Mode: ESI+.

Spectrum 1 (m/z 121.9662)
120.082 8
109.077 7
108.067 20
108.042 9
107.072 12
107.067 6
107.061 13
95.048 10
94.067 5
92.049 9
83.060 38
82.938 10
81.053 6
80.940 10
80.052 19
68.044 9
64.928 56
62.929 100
Likely inorganic or metal-containing ion. tR 13.1 min.

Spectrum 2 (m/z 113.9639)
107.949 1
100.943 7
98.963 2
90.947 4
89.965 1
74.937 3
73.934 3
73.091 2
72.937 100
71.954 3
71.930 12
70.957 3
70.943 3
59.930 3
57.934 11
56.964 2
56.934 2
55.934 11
Likely inorganic or metal-containing ion. tR 13.2 min.

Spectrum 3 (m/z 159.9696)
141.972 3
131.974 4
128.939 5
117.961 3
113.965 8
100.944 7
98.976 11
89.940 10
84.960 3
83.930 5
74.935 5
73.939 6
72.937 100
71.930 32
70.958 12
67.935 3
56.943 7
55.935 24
Likely inorganic or metal-containing ion. tR 13.3 min.

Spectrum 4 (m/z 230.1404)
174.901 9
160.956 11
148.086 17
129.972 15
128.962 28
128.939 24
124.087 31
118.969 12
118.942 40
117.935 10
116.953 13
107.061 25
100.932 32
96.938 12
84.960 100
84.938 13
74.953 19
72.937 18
Ion formula probably C12H16N5+. This spectrum alone may not be enough to confirm it. Some main peaks are unassigned, so the spectrum may be mixed. tR 13.1 min.

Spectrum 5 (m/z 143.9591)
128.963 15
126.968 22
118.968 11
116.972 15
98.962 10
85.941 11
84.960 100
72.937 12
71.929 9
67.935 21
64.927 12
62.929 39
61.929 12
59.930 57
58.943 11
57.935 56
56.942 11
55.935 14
Likely inorganic or metal-containing ion. tR 13.1 min.

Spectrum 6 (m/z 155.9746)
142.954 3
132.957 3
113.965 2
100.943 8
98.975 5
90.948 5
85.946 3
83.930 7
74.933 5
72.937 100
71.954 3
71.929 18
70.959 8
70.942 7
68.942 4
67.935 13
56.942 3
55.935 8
Likely inorganic or metal-containing ion. tR 13.2 min.

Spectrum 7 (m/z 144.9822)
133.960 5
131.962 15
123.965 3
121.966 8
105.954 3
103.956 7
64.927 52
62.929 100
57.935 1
Likely inorganic or metal-containing ion. tR 13.1 min.

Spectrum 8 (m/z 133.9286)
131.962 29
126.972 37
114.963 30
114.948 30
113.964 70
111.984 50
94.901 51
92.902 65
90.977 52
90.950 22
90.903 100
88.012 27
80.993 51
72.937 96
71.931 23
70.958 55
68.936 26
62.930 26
No confident formula. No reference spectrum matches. tR 13.2 min.

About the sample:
Species: Penicillium camemberti
Instrument: impact
Strain: SAM3
Medium: cheese curd agar
Treatment: monoculture (no partner)
Data set: Fungi IKproject pooledbiologicalreplicates MS2
MassIVE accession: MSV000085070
